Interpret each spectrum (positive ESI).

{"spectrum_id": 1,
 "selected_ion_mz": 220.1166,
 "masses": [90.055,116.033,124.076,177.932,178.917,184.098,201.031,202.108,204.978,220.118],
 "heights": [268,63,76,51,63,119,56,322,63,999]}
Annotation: [M+H]+ of C9H17NO5, probably pantothenic acid, CC(C)(CO)C(O)C(=O)NCCC(=O)O. Likely class: Organooxygen compounds. A better scan would help confirm this. RT = 1.5 min.
Possible structures for C9H17NO5 [M+H]+ (probability): pantothenic acid, CC(C)(CO)C(O)C(=O)NCCC(=O)O 0.86; other 0.14
Annotated peaks: m/z 90.055 C3H8NO2+; m/z 124.076 C7H10NO+ (loss of C2H8O4); m/z 202.108 C9H16NO4+ (loss of H2O); m/z 220.118 C9H18NO5+ precursor

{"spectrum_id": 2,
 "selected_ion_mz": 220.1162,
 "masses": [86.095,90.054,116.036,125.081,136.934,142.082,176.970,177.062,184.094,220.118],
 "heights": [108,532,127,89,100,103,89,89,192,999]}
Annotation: Ion formula probably C9H18NO5+. RT = 1.6 min.
Possible structures for C9H17NO5 [M+H]+ (probability): pantothenic acid, CC(C)(CO)C(O)C(=O)NCCC(=O)O 0.30; other 0.70
Annotated peaks: m/z 86.095 C5H12N+; m/z 90.054 C3H8NO2+; m/z 220.118 C9H18NO5+ precursor

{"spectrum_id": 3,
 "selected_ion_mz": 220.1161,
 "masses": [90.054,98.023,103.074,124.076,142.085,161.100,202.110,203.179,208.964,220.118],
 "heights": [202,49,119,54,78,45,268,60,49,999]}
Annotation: Composition C9H18NO5+; not identified further. RT = 1.6 min.
Possible structures for C9H17NO5 [M+H]+ (probability): pantothenic acid, CC(C)(CO)C(O)C(=O)NCCC(=O)O 0.30; other 0.70
Annotated peaks: m/z 90.054 C3H8NO2+; m/z 98.023 C4H4NO2+; m/z 103.074 C5H11O2+; m/z 124.076 C7H10NO+ (loss of C2H8O4); m/z 142.085 C7H12NO2+ (loss of C2H6O3); m/z 220.118 C9H18NO5+ precursor

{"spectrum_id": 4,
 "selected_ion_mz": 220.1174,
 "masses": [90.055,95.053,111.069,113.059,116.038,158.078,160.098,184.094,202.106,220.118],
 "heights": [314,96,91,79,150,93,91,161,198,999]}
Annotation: Likely formula C9H17NO5 ([M+H]+, ion C9H18NO5+). RT = 1.7 min

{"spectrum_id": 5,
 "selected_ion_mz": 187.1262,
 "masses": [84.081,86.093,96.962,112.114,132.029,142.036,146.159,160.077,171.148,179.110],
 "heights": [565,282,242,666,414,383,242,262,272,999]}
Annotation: By mass alone: 84.081 C5H10N+. No formula scored well. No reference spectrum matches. RT = 1.8 min

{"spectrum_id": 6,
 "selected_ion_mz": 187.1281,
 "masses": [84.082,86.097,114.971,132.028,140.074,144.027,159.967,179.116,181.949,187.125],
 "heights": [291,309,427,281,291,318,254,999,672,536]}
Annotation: By mass alone: 86.097 C5H12N+. No formula scored well. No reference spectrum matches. RT = 1.8 min

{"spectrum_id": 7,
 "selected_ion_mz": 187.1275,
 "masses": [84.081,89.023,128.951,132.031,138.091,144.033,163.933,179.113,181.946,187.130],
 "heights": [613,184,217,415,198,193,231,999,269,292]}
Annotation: By mass alone: 84.081 C5H10N+. No formula scored well. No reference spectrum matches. RT = 1.8 min

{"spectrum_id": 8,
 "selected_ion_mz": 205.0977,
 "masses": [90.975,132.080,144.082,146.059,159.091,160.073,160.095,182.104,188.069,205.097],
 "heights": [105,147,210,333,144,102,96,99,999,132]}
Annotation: Composition C11H13N2O2+; not identified further. A better scan would help confirm this. RT = 2.1 min

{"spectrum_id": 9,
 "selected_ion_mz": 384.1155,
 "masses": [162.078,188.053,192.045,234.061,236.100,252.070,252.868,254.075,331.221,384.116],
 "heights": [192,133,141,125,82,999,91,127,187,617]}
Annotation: [M+H]+ of C14H17N5O8; best candidate, uncertain: S-N6-succinyladenosine, O=C(O)CC(Nc1ncnc2c1ncn2C1OC(CO)C(O)C1O)C(=O)O. Likely class: Purine nucleosides. RT = 2.1 min.
Possible structures for C14H17N5O8 [M+H]+ (probability): S-N6-succinyladenosine, O=C(O)CC(Nc1ncnc2c1ncn2C1OC(CO)C(O)C1O)C(=O)O 0.51; other 0.49
Annotated peaks: m/z 188.053 C5H8N4O4+•; m/z 384.116 C14H18N5O8+ precursor

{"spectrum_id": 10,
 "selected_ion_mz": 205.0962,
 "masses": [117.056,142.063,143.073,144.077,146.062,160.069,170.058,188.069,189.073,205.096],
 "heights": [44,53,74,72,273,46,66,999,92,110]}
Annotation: Composition C11H13N2O2+; not identified further. A better scan would help confirm this. RT = 2.1 min

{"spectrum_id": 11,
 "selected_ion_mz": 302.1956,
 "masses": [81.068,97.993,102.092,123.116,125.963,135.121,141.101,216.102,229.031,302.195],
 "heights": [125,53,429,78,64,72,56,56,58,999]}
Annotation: Composition C15H28NO5+; not identified further. A better scan would help confirm this. RT = 2.1 min

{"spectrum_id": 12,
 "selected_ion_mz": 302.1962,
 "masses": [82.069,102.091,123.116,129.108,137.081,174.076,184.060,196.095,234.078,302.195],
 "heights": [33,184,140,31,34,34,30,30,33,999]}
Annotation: Ion formula probably C15H28NO5+. RT = 2.1 min

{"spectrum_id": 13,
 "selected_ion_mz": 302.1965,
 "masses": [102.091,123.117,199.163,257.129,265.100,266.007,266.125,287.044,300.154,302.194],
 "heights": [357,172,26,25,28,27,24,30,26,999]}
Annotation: Likely formula C15H27NO5 ([M+H]+, ion C15H28NO5+). RT = 2.1 min.
Possible structures for C15H27NO5 [M+H]+ (probability): CC1(C)CC(OC(=O)CCC(=O)O)CC(C)(C)N1CCO 0.14; CCON1C(C)(C)CC(OC(=O)CCC(=O)O)CC1(C)C 0.10; other 0.76
Annotated peaks: m/z 102.091 C5H12NO+; m/z 123.117 C9H15+; m/z 302.194 C15H28NO5+ precursor

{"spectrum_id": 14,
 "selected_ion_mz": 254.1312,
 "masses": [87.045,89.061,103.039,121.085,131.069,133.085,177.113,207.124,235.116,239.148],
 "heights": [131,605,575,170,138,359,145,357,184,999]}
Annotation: No formula scored well. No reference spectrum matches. RT = 2.2 min

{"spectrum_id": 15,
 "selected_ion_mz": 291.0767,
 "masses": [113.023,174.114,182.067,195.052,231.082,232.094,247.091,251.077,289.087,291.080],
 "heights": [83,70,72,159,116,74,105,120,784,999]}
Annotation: By mass alone: 113.023 C5H5O3+. No formula scored well. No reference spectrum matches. RT = 2.2 min

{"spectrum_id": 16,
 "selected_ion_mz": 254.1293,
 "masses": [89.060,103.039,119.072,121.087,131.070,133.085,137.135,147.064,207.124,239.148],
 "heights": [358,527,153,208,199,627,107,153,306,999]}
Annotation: No formula scored well. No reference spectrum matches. RT = 2.2 min

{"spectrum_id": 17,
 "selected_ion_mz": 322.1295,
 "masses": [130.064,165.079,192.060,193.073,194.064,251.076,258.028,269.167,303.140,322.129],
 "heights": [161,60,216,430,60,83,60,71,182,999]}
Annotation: Ion formula probably C17H16N5O2+. RT = 2.3 min

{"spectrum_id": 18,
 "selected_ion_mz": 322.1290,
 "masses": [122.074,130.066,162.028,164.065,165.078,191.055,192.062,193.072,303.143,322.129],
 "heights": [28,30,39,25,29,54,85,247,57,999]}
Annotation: [M+H]+ of C17H15N5O2; best candidate, uncertain: 11S-(-)-penilloid A, O=C1NC(Cc2c[nH]c3ccccc23)C(=O)NC1=Cc1cnc[nH]1. RT = 2.3 min.
Possible structures for C17H15N5O2 [M+H]+ (probability): 11S-(-)-penilloid A, O=C1NC(Cc2c[nH]c3ccccc23)C(=O)NC1=Cc1cnc[nH]1 0.55; O=C1NC(Cc2c[nH]c3ccccc23)C(=O)NC1=Cc1ncc[nH]1 0.17; other 0.28
Annotated peaks: m/z 130.066 C9H8N+; m/z 165.078 C9H11NO2+•; m/z 191.055 C8H7N4O2+; m/z 193.072 C8H9N4O2+; m/z 322.129 C17H16N5O2+ precursor

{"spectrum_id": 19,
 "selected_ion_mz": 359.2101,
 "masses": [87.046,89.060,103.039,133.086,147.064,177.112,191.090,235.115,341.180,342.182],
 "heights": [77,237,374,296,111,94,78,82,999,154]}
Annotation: Reads as magnesium adduct ion (MgC17H35O4S+). RT = 2.5 min

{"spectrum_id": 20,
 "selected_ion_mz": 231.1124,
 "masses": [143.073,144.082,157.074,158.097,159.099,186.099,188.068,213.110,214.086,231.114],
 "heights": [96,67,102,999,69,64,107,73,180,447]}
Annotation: [M+H]+ of C13H14N2O2, probably Tetrahydroharman-3-carboxylic acid, CC1NC(C(=O)O)Cc2c1[nH]c1ccccc21. Likely class: Harmala alkaloids. A better scan would help confirm this. RT = 2.6 min.
Possible structures for C13H14N2O2 [M+H]+ (probability): Tetrahydroharman-3-carboxylic acid, CC1NC(C(=O)O)Cc2c1[nH]c1ccccc21 0.80; other 0.20
Annotated peaks: m/z 158.097 C11H12N+ (loss of C2H3NO2); m/z 214.086 C13H12NO2+ (loss of NH3); m/z 231.114 C13H15N2O2+ precursor

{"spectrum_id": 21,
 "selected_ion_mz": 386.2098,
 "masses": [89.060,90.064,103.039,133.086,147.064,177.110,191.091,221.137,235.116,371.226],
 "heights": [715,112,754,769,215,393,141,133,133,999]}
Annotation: Reads as magnesium adduct ion (MgC13H34N2O9+). RT = 2.7 min

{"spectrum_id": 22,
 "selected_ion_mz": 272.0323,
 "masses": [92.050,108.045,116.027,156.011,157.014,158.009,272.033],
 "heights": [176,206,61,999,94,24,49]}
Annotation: By mass alone: 108.045 C6H6NO+, 92.050 C6H6N+. Formula candidates: C9H10N3O5S+ 0.42. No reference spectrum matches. RT = 2.7 min

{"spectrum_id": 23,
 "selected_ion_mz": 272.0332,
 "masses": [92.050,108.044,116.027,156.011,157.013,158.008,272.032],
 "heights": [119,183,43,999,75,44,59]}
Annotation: [M+H]+ of C9H10N4O2S2; best candidate, uncertain: sulfamethizole, Cc1nnc(NS(=O)(=O)c2ccc(N)cc2)s1. What was isolated is the M+1 isotope of that ion. RT = 2.7 min

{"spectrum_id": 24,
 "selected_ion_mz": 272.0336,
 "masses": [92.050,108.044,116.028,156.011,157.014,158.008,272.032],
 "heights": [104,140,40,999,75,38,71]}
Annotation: [M+H]+ of C9H10N4O2S2; best candidate, uncertain: sulfamethizole, Cc1nnc(NS(=O)(=O)c2ccc(N)cc2)s1. What was isolated is the M+1 isotope of that ion. RT = 2.7 min

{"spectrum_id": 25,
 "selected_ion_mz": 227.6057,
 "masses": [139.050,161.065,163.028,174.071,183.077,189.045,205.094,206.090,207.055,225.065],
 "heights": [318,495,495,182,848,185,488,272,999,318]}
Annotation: No formula scored well. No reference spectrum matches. RT = 2.8 min

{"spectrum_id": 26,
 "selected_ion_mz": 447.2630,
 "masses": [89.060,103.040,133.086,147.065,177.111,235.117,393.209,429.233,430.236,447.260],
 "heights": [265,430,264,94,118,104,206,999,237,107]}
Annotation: By mass alone: 133.086 C6H13O3+, 103.040 C4H7O3+, 89.060 C4H9O2+. No formula scored well. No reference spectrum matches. RT = 2.8 min

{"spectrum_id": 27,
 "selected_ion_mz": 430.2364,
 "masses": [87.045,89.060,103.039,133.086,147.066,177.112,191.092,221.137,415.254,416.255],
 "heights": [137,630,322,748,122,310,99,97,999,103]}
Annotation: By mass alone: 133.086 C6H13O3+, 103.039 C4H7O3+, 89.060 C4H9O2+. No formula scored well. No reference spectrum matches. RT = 2.8 min

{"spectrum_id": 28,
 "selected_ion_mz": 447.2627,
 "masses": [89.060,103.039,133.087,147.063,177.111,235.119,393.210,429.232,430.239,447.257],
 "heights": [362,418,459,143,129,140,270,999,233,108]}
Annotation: By mass alone: 133.087 C6H13O3+, 103.039 C4H7O3+, 89.060 C4H9O2+. No formula scored well. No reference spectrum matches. RT = 2.8 min

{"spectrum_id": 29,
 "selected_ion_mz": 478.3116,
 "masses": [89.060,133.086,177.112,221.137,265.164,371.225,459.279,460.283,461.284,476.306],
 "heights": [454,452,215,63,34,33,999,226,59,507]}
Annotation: By mass alone: 133.086 C6H13O3+, 89.060 C4H9O2+. No formula scored well. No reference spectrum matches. RT = 2.9 min

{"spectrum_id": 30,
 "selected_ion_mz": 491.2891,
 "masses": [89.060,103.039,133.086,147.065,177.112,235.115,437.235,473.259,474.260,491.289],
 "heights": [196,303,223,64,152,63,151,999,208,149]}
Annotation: Ion formula probably C28H44O5P+. The call may need more than this one scan. RT = 2.9 min

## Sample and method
Source: Homo sapiens
MS platform: maXis impact HD
Study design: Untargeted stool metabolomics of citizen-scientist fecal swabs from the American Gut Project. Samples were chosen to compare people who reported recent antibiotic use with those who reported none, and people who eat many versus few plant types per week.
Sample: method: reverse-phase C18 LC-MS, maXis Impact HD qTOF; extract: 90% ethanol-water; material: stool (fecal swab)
Title: American Gut Phase 1 - Metabolomics
Accession: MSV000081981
